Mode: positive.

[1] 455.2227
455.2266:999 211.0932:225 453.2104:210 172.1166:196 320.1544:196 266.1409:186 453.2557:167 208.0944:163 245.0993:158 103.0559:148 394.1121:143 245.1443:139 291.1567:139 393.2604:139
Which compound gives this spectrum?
The ion is C21H36NaO9+. Another ion of the same compound would help confirm this. RT 4.3 min.

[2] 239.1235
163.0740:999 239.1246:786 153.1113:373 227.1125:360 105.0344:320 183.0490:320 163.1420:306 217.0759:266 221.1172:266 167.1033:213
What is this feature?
Ion C11H20NaO4+, likely [M+Na]+ of C11H20O4; structure open. Another ion of the same compound would help confirm this. RT 4.3 min.
Peaks:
- 105.0344: C7H5O+
- 167.1033: C8H16NaO2+ (C3H4O2 lost)
- 221.1172: C11H18NaO3+ (H2O lost)
- 239.1246: C11H20NaO4+ precursor

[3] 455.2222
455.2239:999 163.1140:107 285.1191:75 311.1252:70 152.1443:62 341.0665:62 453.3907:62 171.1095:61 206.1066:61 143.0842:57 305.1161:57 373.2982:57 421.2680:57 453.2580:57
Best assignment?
Best ion formula, uncertain: C21H36NaO9+. Another ion of the same compound would help confirm this. RT 4.4 min.

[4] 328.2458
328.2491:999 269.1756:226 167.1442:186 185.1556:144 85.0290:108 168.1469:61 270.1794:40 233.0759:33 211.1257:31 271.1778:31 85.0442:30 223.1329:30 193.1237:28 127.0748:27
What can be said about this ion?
Best ion formula, uncertain: C18H34NO4+. RT 4.4 min.
Peaks:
- 85.0290: C4H5O2+
- 127.0748: C7H11O2+
- 167.1442: C11H19O+
- 185.1556: C11H21O2+
- 269.1756: C15H25O4+ (C3H9N lost)
- 328.2491: C18H34NO4+ precursor

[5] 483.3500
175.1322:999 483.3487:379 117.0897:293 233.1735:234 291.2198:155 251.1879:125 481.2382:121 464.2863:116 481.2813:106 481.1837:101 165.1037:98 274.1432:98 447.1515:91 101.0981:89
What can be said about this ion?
[M+H]+ of C24H50O9, probably PPG (8), CC(O)COC(C)COC(C)COC(C)COC(C)COC(C)COC(C)COC(C)CO. RT 4.4 min.
Candidates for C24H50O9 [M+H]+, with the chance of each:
- 82% PPG (8), CC(O)COC(C)COC(C)COC(C)COC(C)COC(C)COC(C)COC(C)CO
- 18% something else
Peaks:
- 117.0897: C6H13O2+
- 175.1322: C9H19O3+
- 233.1735: C12H25O4+
- 251.1879: C12H27O5+
- 291.2198: C15H31O5+
- 483.3487: C24H51O9+ precursor

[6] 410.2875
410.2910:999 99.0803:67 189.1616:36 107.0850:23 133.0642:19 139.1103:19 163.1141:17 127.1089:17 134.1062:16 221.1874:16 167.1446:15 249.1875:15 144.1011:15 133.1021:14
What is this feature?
Ion C21H41NNaO5+, likely [M+Na]+ of C21H41NO5; structure open. Another ion of the same compound would help confirm this. RT 4.5 min.
Peaks:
- 99.0803: C6H11O+
- 133.1021: C10H13+
- 144.1011: C7H14NO2+
- 167.1446: C11H19O+
- 221.1874: C13H26NaO+
- 410.2910: C21H41NNaO5+ precursor

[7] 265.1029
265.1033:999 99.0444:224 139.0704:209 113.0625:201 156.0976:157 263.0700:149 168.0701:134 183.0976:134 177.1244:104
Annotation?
Best ion formula, uncertain: C12H18NaO5+. Another ion of the same compound would help confirm this. RT 4.6 min.

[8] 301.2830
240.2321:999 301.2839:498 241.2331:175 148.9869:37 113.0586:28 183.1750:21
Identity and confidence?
Ion C17H37N2O2+, likely [M+H]+ of C17H36N2O2; structure open. A better scan would help confirm this. RT 4.7 min.
Candidates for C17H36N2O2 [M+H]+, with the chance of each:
- 45% lauramidopropyl dimethylamine oxide, CCCCCCCCCCCC(=O)NCCC[N+](C)(C)[O-]
- 55% something else
Peaks:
- 240.2321: C15H30NO+ (C2H7NO lost)
- 301.2839: C17H37N2O2+ precursor

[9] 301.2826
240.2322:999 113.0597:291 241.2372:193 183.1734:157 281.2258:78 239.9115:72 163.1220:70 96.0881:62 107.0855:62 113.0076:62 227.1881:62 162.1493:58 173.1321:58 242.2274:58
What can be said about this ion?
Ion C17H37N2O2+, likely [M+H]+ of C17H36N2O2; structure open. A better scan would help confirm this. RT 4.7 min.
Candidates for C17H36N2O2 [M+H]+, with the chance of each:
- 45% lauramidopropyl dimethylamine oxide, CCCCCCCCCCCC(=O)NCCC[N+](C)(C)[O-]
- 55% something else
Peaks:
- 107.0855: C8H11+
- 113.0597: C6H9O2+
- 162.1493: C8H20NO2+
- 183.1734: C12H23O+
- 240.2322: C15H30NO+ (C2H7NO lost)

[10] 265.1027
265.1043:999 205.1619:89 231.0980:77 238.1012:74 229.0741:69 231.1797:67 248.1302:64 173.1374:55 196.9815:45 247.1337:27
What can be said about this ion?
Best ion formula, uncertain: C12H18NaO5+. Another ion of the same compound would help confirm this. RT 4.7 min.

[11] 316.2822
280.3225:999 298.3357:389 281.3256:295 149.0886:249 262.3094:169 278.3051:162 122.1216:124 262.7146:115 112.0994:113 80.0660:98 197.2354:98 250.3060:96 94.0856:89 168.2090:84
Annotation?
Best ion formula, uncertain: C18H38NO3+. A better scan would help confirm this. Some main peaks are unassigned, so the spectrum may be mixed. RT 4.8 min.

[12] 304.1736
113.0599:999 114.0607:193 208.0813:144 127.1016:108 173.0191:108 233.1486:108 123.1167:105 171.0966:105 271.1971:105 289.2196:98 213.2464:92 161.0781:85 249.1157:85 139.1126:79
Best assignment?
Best ion formula, uncertain: C14H26NO6+. A better scan would help confirm this. RT 4.9 min.
Candidates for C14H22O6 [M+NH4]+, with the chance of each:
- 31% C=C(C)C(=O)OCCOCCOCCOC(=O)C(=C)C
- 3% CC=CC(=O)OCCOCCOCCOC(=O)C=CC
- 66% something else
Peaks:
- 113.0599: C6H9O2+
- 123.1167: C9H15+
- 139.1126: C9H15O+
- 208.0813: C7H14NO6+ (C7H12 lost)

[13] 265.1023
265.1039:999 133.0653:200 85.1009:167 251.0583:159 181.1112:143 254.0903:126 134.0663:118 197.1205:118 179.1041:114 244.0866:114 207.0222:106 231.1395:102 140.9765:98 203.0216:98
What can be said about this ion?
Precursor loses C3H2O3 to 179.1041. By mass alone: 85.1009 C6H13+. RT 4.9 min.

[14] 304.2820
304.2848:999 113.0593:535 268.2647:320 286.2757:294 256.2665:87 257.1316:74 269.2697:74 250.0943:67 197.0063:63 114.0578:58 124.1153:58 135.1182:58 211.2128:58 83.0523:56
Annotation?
Best ion formula, uncertain: C17H38NO3+. A better scan would help confirm this. RT 5.0 min.
Peaks:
- 113.0593: C6H9O2+
- 135.1182: C10H15+
- 256.2665: C16H34NO+ (CH4O2 lost)
- 268.2647: C17H34NO+ (2 H2O lost)
- 286.2757: C17H36NO2+ (H2O lost)
- 304.2848: C17H38NO3+ precursor

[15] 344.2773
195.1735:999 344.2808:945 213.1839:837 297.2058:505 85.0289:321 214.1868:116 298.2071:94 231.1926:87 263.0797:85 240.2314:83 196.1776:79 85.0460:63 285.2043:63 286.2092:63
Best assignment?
Best ion formula, uncertain: C19H38NO4+. A better scan would help confirm this. RT 5.0 min.
Peaks:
- 85.0289: C4H5O2+
- 195.1735: C13H23O+
- 213.1839: C13H25O2+
- 240.2314: C15H30NO+
- 285.2043: C16H29O4+ (C3H9N lost)
- 344.2808: C19H38NO4+ precursor

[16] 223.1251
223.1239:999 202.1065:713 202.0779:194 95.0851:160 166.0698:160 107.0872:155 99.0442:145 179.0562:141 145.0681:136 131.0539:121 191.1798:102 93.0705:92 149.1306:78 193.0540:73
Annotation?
By mass alone: 107.0872 C8H11+, 93.0705 C7H9+. RT 5.0 min.

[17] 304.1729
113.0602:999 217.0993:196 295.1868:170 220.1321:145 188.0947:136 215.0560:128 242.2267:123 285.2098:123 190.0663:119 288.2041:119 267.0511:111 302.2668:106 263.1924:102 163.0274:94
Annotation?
Tentative formulas, best first: C14H26NO6+, score 0.12. RT 5.0 min.

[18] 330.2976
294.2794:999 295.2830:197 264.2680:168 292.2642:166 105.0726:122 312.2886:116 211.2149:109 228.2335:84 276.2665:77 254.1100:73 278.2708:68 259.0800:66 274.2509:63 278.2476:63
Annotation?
Best ion formula, uncertain: C19H40NO3+. RT 5.1 min.
Peaks:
- 228.2335: C14H30NO+
- 264.2680: C18H34N+ (CH6O3 lost)
- 276.2665: C19H34N+ (3 H2O lost)
- 278.2476: C18H32NO+ (CH8O2 lost)
- 294.2794: C19H36NO+ (2 H2O lost)
- 312.2886: C19H38NO2+ (H2O lost)

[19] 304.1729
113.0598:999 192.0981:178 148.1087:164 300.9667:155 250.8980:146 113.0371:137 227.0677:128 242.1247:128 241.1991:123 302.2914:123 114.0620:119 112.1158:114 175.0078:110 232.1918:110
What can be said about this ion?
Tentative formulas, best first: C14H26NO6+, score 0.08. RT 5.1 min.

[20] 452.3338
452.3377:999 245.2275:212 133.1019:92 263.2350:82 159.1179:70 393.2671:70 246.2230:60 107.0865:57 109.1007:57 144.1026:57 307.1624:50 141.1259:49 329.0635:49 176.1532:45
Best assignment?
Best ion formula, uncertain: C26H46NO5+. A better scan would help confirm this. RT 5.1 min.
Peaks:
- 107.0865: C8H11+
- 109.1007: C8H13+
- 133.1019: C10H13+
- 141.1259: C9H17O+
- 144.1026: C7H14NO2+
- 159.1179: C12H15+
- 245.2275: C18H29+
- 246.2230: C17H28N+
- 263.2350: C18H31O+
- 393.2671: C23H37O5+ (C3H9N lost)
- 452.3377: C26H46NO5+ precursor

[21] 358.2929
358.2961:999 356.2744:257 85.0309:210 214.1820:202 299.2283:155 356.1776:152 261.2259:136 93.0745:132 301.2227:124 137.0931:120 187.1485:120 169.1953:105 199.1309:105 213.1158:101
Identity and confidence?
Best ion formula, uncertain: C20H40NO4+. A better scan would help confirm this. RT 5.2 min.

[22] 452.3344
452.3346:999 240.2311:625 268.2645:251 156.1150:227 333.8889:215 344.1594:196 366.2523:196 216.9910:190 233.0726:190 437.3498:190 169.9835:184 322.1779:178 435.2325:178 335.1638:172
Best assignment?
Best ion formula, uncertain: C26H46NO5+. A better scan would help confirm this. RT 5.2 min.

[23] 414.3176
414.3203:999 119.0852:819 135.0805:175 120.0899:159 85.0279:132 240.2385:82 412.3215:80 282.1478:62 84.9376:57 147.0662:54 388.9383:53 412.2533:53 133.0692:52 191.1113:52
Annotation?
Best ion formula, uncertain: C23H44NO5+. A better scan would help confirm this. RT 5.2 min.
Peaks:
- 85.0279: C4H5O2+
- 119.0852: C9H11+
- 135.0805: C9H11O+
- 147.0662: C6H11O4+
- 414.3203: C23H44NO5+ precursor

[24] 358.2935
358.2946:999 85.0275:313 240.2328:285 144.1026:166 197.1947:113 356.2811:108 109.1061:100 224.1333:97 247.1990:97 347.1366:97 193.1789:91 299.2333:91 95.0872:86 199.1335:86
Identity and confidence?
Best ion formula, uncertain: C20H40NO4+. A better scan would help confirm this. RT 5.2 min.

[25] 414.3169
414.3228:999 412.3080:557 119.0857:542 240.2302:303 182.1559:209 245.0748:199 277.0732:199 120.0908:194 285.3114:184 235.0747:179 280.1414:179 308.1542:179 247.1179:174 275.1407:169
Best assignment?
Tentative formulas, best first: C23H44NO5+, score 0.22. RT 5.2 min.

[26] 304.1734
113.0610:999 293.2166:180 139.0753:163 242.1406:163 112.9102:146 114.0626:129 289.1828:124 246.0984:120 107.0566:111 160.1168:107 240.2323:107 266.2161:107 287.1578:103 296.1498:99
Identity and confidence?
Ion C14H26NO6+, likely [M+NH4]+ of C14H22O6; structure open. A better scan would help confirm this. RT 5.2 min.
Candidates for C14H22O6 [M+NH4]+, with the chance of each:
- 40% C=C(C)C(=O)OCCOCCOCCOC(=O)C(=C)C
- 3% CC=CC(=O)OCCOCCOCCOC(=O)C=CC
- 57% something else
Peaks:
- 113.0610: C6H9O2+
- 139.0753: C8H11O2+
- 242.1406: C12H20NO4+ (C2H6O2 lost)
- 246.0984: C10H16NO6+ (C4H10 lost)

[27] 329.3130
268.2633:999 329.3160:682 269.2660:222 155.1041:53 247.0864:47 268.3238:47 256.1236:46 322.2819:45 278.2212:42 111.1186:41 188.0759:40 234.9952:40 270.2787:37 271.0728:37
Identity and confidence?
Ion C19H41N2O2+, likely [M+H]+ of C19H40N2O2; structure open. A better scan would help confirm this. RT 5.2 min.
Candidates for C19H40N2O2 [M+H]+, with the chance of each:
- 33% N,N-dimethyl-3-(tetradecanoylamino)propan-1-amine oxide, CCCCCCCCCCCCCC(=O)NCCC[N+](C)(C)[O-]
- 3% 6-(2-hydroxyethylamino)-N-undecylhexanamide, CCCCCCCCCCCNC(=O)CCCCCNCCO
- 64% something else
Peaks:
- 111.1186: C8H15+
- 268.2633: C17H34NO+ (C2H7NO lost)
- 329.3160: C19H41N2O2+ precursor

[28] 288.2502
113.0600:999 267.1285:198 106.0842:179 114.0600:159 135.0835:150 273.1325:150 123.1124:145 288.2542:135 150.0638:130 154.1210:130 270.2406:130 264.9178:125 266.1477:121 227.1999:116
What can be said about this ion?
Best ion formula, uncertain: C16H34NO3+. A better scan would help confirm this. RT 5.3 min.

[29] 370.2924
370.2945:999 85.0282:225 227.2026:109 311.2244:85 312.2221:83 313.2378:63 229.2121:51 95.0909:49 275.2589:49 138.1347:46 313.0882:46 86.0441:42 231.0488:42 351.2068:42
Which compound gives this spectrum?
Best ion formula, uncertain: C21H40NO4+. A better scan would help confirm this. RT 5.3 min.

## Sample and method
Species: Homo sapiens
Mass spectrometer: maXis
Preparation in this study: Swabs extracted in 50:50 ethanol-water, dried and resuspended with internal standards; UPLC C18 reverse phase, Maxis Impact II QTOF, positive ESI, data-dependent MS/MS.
Clinical group: healthy
Time: Week 4
Material: skin swab, armpit
Method: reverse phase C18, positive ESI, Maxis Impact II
Dataset: Lululemon clothes study
